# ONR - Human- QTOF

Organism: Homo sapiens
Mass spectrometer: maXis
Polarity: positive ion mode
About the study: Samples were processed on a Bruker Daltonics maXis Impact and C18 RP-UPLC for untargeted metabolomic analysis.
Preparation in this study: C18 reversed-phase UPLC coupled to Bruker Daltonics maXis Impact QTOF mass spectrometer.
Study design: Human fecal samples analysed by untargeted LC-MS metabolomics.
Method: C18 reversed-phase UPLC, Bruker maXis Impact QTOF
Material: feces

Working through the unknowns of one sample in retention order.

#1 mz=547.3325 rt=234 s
mz 89.0603 intens 88.2 <C4H9O2+ (piece *CCOCCO)>,
mz 133.0856 intens 100.0 <C6H13O3+ (piece *CCOCCOCCO)>,
mz 134.0888 intens 9.6,
mz 177.1127 intens 45.4 <C8H17O4+ (piece *CCOCCOCCOCCO)>,
mz 181.0502 intens 39.8 <C9H9O4+>,
mz 182.0564 intens 8.9,
mz 205.0470 intens 10.4,
mz 249.1098 intens 10.0,
mz 307.1519 intens 8.1,
mz 545.2007 intens 60.0
Call: Likely dodecaethylene glycol, OCCOCCOCCOCCOCCOCCOCCOCCOCCOCCOCCOCCO (C24H50O13, [M+H]+). Likely class: Organooxygen compounds. Confidence 0.83.
Possible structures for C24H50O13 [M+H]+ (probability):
- dodecaethylene glycol, OCCOCCOCCOCCOCCOCCOCCOCCOCCOCCOCCOCCO 0.83
- OCCOCCOCCOCCOCCOCCCCOCCOCCOCCOCCOCCOO 0.04
- not listed 0.13

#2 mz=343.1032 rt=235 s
mz 99.0435 intens 3.9,
mz 137.0604 intens 3.7,
mz 140.0468 intens 13.1 <C7H8O3+•>,
mz 153.0538 intens 11.6 <C8H9O3+>,
mz 155.0718 intens 6.6 <C8H11O3+>,
mz 181.0503 intens 100.0 <C9H9O4+>,
mz 182.0552 intens 8.4,
mz 225.1120 intens 5.9 <C12H17O4+>,
mz 267.1572 intens 7.8,
mz 341.1924 intens 12.4
Call: [M+H-H2O]+ of C15H20O10; a weak lead is COc1cc(C(=O)OCC2OC(O)C(O)C(O)C2O)cc(OC)c1O or something close to it. Confidence 0.51.
Possible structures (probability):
- COc1cc(C(=O)OCC2OC(O)C(O)C(O)C2O)cc(OC)c1O as [M+H-H2O]+ 0.43
- Benzoic acid + 1O, 2MeO, O-Hex, COc1cc(C(=O)OC2OC(CO)C(O)C(O)C2O)cc(OC)c1O as [M+H-H2O]+ 0.06
- COc1cc(C(=O)OC2C(O)OC(CO)C(O)C2O)cc(OC)c1O as [M+H-H2O]+ 0.05
- COc1cc(C(=O)OC2C(O)C(O)OC(CO)C2O)cc(OC)c1O as [M+H-H2O]+ (in silico) 0.05
- COc1cc2cc(OC)c1OC1OC(COC2=O)C(O)C(O)C1O as [M+H]+ 0.03
- not listed 0.38

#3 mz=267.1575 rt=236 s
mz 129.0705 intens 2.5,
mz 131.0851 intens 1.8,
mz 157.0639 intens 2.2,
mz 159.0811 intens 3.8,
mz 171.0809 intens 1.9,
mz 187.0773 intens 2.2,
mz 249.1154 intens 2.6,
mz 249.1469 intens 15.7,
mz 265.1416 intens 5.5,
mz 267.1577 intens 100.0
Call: Likely formula C13H24O4 ([M+Na]+, ion C13H24NaO4+).

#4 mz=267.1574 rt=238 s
mz 107.0465 intens 0.9 <C5H8NaO+>,
mz 123.0801 intens 1.3 <C8H11O+>,
mz 129.0699 intens 1.3 <C10H9+>,
mz 159.0807 intens 1.4,
mz 161.0965 intens 1.2 <C11H13O+>,
mz 249.1178 intens 1.3,
mz 249.1475 intens 10.8 <C13H22NaO3+ loss of H2O>,
mz 250.1466 intens 1.3,
mz 265.1432 intens 3.1,
mz 267.1571 intens 100.0 <C13H24NaO4+ (precursor)>
Call: [M+Na]+ of C13H24O4; a weak lead is Brassylic acid, O=C(O)CCCCCCCCCCCC(=O)O or something close to it. A better scan would help confirm this. Confidence 0.51.
Possible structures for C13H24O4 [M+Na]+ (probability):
- Brassylic acid, O=C(O)CCCCCCCCCCCC(=O)O 0.36
- 7-Megastigmene-3,5,6,9-tetraol, CC(O)C=CC1(O)C(C)(C)CC(O)CC1(C)O 0.03
- not listed 0.61

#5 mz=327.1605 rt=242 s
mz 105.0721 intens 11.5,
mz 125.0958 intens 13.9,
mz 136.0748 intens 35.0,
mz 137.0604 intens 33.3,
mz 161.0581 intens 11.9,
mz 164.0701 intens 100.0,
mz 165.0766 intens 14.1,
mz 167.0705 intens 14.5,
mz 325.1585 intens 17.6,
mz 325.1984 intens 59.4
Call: The ion is C20H23O4+. Much of the strong signal is not assigned to this ion.

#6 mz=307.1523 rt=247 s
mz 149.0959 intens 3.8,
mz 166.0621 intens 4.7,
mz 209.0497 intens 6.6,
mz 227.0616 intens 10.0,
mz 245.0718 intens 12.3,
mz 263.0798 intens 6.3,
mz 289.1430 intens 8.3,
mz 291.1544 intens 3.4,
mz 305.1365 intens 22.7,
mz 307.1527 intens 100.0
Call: Ion formula probably C15H24NaO5+. A better scan would help confirm this.

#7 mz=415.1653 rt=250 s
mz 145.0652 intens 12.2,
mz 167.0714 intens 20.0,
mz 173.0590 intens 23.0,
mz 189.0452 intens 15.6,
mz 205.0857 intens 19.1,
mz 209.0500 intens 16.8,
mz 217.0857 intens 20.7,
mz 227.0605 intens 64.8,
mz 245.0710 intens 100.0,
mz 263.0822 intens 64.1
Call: Likely metal adduct ion. Confidence 0.81.

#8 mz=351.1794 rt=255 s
mz 107.0478 intens 3.6 <C5H8NaO+>,
mz 182.1209 intens 1.6,
mz 223.1298 intens 2.0 <C11H20NaO3+>,
mz 235.0980 intens 2.5,
mz 333.1686 intens 11.6 <C17H26NaO5+ loss of H2O>,
mz 334.1728 intens 1.9,
mz 335.1853 intens 2.1,
mz 349.1613 intens 11.3,
mz 349.1990 intens 3.8,
mz 351.1790 intens 100.0 <C17H28NaO6+ (precursor)>
Call: Likely formula C17H28O6 ([M+Na]+, ion C17H28NaO6+). A better scan would help confirm this. Confidence 0.87.

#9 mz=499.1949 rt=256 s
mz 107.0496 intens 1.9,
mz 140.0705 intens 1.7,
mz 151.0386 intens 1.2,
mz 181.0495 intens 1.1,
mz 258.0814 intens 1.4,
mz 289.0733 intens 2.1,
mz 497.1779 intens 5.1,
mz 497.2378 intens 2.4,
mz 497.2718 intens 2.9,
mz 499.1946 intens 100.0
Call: Ion formula probably C25H32NaO9+. This ion alone may not settle the call.

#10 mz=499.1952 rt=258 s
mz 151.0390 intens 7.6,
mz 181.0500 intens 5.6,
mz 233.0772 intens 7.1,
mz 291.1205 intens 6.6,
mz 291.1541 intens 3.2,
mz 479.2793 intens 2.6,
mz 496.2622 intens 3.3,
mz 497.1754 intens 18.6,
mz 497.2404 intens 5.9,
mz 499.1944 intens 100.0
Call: The ion is C25H32NaO9+. This ion alone may not settle the call.

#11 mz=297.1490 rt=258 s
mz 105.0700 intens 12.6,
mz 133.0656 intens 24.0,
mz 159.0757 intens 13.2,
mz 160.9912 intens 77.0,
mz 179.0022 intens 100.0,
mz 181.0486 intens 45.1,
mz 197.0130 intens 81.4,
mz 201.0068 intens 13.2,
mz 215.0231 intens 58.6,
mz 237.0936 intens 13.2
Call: Ion formula probably C19H21O3+. A better scan would help confirm this. Much of the strong signal is not assigned to this ion.

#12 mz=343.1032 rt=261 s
mz 107.0506 intens 10.7 <C7H7O+>,
mz 123.0443 intens 10.5 <C7H7O2+>,
mz 123.0804 intens 10.0 <C8H11O+>,
mz 135.0807 intens 11.0 <C9H11O+>,
mz 137.0621 intens 11.6,
mz 140.0472 intens 19.5 <C7H8O3+•>,
mz 153.0563 intens 9.6,
mz 163.1115 intens 12.1 <C11H15O+>,
mz 181.0496 intens 100.0 <C9H9O4+>,
mz 341.1929 intens 10.7
Call: Likely formula C15H18O9 ([M+H]+, ion C15H19O9+). Confidence 0.74.

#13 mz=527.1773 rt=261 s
mz 140.0480 intens 3.4,
mz 153.0548 intens 13.2 <C8H9O3+>,
mz 154.0620 intens 3.0,
mz 155.0716 intens 5.0 <C8H11O3+>,
mz 181.0502 intens 100.0 <C9H9O4+>,
mz 182.0535 intens 13.2,
mz 185.0812 intens 24.6 <C9H13O4+>,
mz 199.0614 intens 3.2,
mz 325.0926 intens 5.9 <C15H17O8+>,
mz 343.1049 intens 2.9
Call: [M+H]+ of C24H30O13; a weak lead is COc1cc(C(=O)OCC2OC(Oc3cc(OC)c(OC)c(OC)c3)C(O)C(O)C2O)cc(OC)c1O or something close to it. Confidence 0.53.
Possible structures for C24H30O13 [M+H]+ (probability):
- COc1cc(C(=O)OCC2OC(Oc3cc(OC)c(OC)c(OC)c3)C(O)C(O)C2O)cc(OC)c1O 0.12
- COc1cc(OC)c(OC2OC(COC(=O)c3cc(OC)c(O)c(OC)c3)C(O)C(O)C2O)c(OC)c1 (in silico) 0.04
- not listed 0.84

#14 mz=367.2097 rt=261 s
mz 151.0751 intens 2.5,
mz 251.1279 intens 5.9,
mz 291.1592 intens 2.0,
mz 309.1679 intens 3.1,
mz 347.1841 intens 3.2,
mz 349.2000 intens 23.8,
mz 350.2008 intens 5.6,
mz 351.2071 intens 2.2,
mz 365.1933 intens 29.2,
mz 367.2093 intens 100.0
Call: Ion formula probably C18H32NaO6+.

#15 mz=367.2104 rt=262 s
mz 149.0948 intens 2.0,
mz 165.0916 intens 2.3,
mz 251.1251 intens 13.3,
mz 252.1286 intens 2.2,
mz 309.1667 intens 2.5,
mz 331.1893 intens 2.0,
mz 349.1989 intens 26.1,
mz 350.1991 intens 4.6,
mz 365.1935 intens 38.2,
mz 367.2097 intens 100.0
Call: Ion formula probably C18H32NaO6+.

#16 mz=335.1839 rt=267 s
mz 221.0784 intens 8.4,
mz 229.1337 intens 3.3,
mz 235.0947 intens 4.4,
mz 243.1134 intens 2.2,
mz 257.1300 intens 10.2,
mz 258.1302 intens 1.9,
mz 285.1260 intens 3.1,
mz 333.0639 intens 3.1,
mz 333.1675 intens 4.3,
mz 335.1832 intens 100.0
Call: Ion formula probably C17H28NaO5+. A better scan would help confirm this.

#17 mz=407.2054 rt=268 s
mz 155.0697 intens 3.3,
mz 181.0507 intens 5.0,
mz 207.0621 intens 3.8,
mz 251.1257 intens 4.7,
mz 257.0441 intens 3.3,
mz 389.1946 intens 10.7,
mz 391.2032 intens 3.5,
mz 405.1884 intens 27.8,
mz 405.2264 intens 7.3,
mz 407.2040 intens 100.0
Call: Ion formula probably C20H32NaO7+. A better scan would help confirm this.

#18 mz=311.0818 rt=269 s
mz 92.0500 intens 19.6 <C6H6N+ (piece *c1ccc(N)cc1)>,
mz 108.0449 intens 38.7 <C6H6NO+>,
mz 154.0616 intens 11.2 <C6H8N3O2+ (piece *Nc1cc(OC)nc(OC)n1)>,
mz 156.0117 intens 37.5 <C6H6NO2S+ (piece *S(=O)(=O)c1ccc(N)cc1)>,
mz 156.0771 intens 100.0 <C6H10N3O2+ (piece *Nc1cc(OC)nc(OC)n1)>,
mz 157.0800 intens 6.8,
mz 173.0590 intens 9.9,
mz 218.0231 intens 8.6 <C6H8N3O4S+ (piece *S(=O)(=O)Nc1cc(OC)nc(OC)n1)>,
mz 245.1036 intens 11.8 <C12H13N4O2+ loss of H2O2S>,
mz 311.0817 intens 14.9 <C12H15N4O4S+ (precursor)>
Call: Likely Sulfadimethoxine, COc1cc(NS(=O)(=O)c2ccc(N)cc2)nc(OC)n1 (C12H14N4O4S, [M+H]+). Confidence 0.79.
Possible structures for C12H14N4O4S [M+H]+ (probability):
- Sulfadimethoxine, COc1cc(NS(=O)(=O)c2ccc(N)cc2)nc(OC)n1 0.79
- sulphamoprine, COc1cc(OC)nc(NS(=O)(=O)c2ccc(N)cc2)n1 0.09
- Sulfadoxine, COc1ncnc(NS(=O)(=O)c2ccc(N)cc2)c1OC 0.05
- not listed 0.07

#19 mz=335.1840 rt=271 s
mz 133.1012 intens 2.2 <C10H13+>,
mz 137.0595 intens 2.0 <C8H9O2+>,
mz 145.1005 intens 1.5 <C11H13+>,
mz 147.0525 intens 1.6,
mz 161.0966 intens 2.0 <C11H13O+>,
mz 167.0704 intens 2.1 <C9H11O3+>,
mz 181.0504 intens 7.6 <C9H9O4+>,
mz 182.0558 intens 3.1,
mz 333.1660 intens 4.2,
mz 335.1834 intens 100.0 <C17H28NaO5+ (precursor)>
Call: Ion formula probably C17H28NaO5+. A better scan would help confirm this. Confidence 0.84.
Possible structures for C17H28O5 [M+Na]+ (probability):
- Arteether, CCOC1OC2OC3(C)CCC4C(C)CCC(C1C)C24OO3 0.25
- not listed 0.75

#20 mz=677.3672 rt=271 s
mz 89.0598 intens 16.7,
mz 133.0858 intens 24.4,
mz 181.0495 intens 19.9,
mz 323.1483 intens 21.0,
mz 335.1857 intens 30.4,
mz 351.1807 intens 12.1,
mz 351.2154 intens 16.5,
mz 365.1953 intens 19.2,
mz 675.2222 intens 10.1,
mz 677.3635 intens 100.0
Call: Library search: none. No formula scored well. By mass alone: 89.0598 C4H9O2+. Possible markers: 89.0598 (polyethylene glycol unit).

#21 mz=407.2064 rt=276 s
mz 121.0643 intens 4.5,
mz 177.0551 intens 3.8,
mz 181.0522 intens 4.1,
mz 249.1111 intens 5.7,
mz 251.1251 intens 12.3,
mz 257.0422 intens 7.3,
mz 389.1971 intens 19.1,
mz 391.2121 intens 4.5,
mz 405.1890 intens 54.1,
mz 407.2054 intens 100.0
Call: Ion formula probably C20H32NaO7+. A better scan would help confirm this.

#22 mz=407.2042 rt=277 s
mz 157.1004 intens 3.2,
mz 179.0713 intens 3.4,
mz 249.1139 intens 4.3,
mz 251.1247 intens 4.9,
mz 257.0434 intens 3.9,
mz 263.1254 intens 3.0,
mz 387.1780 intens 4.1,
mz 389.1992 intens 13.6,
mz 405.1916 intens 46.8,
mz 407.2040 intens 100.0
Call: Ion formula probably C20H32NaO7+. A better scan would help confirm this.

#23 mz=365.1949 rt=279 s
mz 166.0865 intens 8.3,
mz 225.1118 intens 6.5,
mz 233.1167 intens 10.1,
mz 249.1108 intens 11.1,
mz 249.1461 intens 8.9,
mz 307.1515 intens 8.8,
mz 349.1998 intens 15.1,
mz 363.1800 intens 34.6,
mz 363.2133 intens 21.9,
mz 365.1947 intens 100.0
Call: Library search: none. No formula scored well.

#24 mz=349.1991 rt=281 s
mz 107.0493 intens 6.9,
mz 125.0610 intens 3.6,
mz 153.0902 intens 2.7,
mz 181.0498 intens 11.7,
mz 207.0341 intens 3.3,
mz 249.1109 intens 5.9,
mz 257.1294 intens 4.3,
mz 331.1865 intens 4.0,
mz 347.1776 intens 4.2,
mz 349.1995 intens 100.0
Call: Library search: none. No formula scored well. By mass alone: 125.0610 C7H9O2+.

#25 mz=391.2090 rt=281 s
mz 109.0658 intens 2.6 <C7H9O+>,
mz 125.0593 intens 3.9 <C7H9O2+>,
mz 199.0954 intens 3.4,
mz 213.1136 intens 4.0 <C11H17O4+>,
mz 217.1070 intens 3.3 <C10H17O5+>,
mz 251.1264 intens 5.3,
mz 373.1985 intens 17.0 <C20H30NaO5+ loss of H2O>,
mz 374.2024 intens 5.1,
mz 389.1952 intens 17.8,
mz 391.2099 intens 100.0 <C20H32NaO6+ (precursor)>
Call: Ion formula probably C20H32NaO6+. Confidence 0.86.

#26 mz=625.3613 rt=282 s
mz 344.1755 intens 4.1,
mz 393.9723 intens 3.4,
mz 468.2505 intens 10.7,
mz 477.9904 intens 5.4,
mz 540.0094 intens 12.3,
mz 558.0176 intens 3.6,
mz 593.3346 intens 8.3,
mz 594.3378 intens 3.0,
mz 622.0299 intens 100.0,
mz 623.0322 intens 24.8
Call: The ion is C34H49N4O7+. A better scan would help confirm this. Much of the strong signal is not assigned to this ion.

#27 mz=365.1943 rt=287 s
mz 93.0695 intens 8.7 <C7H9+>,
mz 99.0432 intens 7.3 <C5H7O2+>,
mz 123.0433 intens 9.4 <C7H7O2+>,
mz 149.0962 intens 7.0 <C10H13O+>,
mz 167.0726 intens 7.1,
mz 249.1463 intens 29.6 <C13H22NaO3+>,
mz 347.1834 intens 10.4 <C18H28NaO5+ loss of H2O>,
mz 363.1801 intens 48.9,
mz 363.2135 intens 21.1,
mz 365.1949 intens 100.0 <C18H30NaO6+ (precursor)>
Call: Ion formula probably C18H30NaO6+. A better scan would help confirm this. Confidence 0.73.

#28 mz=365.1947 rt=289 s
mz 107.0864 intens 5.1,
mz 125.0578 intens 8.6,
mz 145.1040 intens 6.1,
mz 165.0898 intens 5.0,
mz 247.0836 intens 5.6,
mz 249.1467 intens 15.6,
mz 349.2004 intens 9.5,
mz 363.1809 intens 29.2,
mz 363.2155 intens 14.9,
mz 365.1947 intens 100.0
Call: Ion formula probably C18H30NaO6+. A better scan would help confirm this.

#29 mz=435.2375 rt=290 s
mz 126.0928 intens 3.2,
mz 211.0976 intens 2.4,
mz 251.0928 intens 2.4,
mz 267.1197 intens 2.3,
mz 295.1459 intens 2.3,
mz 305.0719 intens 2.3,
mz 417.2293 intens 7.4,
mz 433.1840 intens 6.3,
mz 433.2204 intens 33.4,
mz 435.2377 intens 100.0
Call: Ion formula probably C22H36NaO7+. A better scan would help confirm this.

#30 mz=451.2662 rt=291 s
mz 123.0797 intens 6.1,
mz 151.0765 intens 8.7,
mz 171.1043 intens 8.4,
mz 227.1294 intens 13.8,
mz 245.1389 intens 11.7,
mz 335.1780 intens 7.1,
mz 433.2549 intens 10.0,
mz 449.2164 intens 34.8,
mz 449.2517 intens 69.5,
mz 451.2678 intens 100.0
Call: Ion formula probably C23H40NaO7+. The call may need more than this one scan.

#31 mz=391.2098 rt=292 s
mz 149.0610 intens 2.1 <C9H9O2+>,
mz 173.0975 intens 2.5 <C12H13O+>,
mz 235.0910 intens 2.0,
mz 251.1268 intens 28.3,
mz 252.1320 intens 3.7,
mz 373.1998 intens 8.3 <C20H30NaO5+ loss of H2O>,
mz 375.2133 intens 4.4,
mz 389.1523 intens 2.7,
mz 389.1953 intens 13.5,
mz 391.2105 intens 100.0 <C20H32NaO6+ (precursor)>
Call: Likely formula C20H32O6 ([M+Na]+, ion C20H32NaO6+). Confidence 0.71.
Possible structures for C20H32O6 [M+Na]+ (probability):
- COC(=O)C(C)C1CCC(C)(C=CC(=O)C(C)(C)CCCC(C)=O)OO1 0.05
- CC(CCCC1(C)OCC2(CC(=O)O)CCC1O2)C(=O)C=CC(C)(C)O 0.05
- Picronolide, CCC1OC(=O)C(C)C(=O)C(C)C(O)C(C)CC(C)C(=O)C=CC1(C)O 0.05
- Platenolide A, CCC1CC(C)C(=O)C=CC=CCC(C)OC(=O)CC(O)C(OC)C1O 0.04
- not listed 0.81

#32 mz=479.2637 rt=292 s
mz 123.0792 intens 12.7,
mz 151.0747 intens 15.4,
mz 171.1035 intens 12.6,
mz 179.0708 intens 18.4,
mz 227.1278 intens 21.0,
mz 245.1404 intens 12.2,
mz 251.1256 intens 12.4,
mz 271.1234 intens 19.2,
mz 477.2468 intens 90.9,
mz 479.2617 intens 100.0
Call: The ion is C26H39O8+. A better scan would help confirm this.

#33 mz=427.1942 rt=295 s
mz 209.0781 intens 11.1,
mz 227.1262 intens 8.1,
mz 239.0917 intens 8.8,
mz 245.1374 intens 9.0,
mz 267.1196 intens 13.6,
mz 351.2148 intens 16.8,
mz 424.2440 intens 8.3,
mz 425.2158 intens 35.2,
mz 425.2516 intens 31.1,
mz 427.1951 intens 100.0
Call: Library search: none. No formula scored well.

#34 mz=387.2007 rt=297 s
mz 83.0847 intens 100.0 <C6H11+>,
mz 107.0845 intens 47.1 <C8H11+>,
mz 121.1015 intens 57.8 <C9H13+>,
mz 137.0611 intens 63.5 <C8H9O2+>,
mz 157.0861 intens 76.4 <C8H13O3+>,
mz 171.1014 intens 47.9 <C9H15O3+>,
mz 191.0693 intens 51.0 <C11H11O3+>,
mz 199.0892 intens 54.0,
mz 249.1070 intens 51.7,
mz 253.0809 intens 51.7
Call: Likely formula C19H30O8 ([M+H]+, ion C19H31O8+). A better scan would help confirm this. Confidence 0.78.
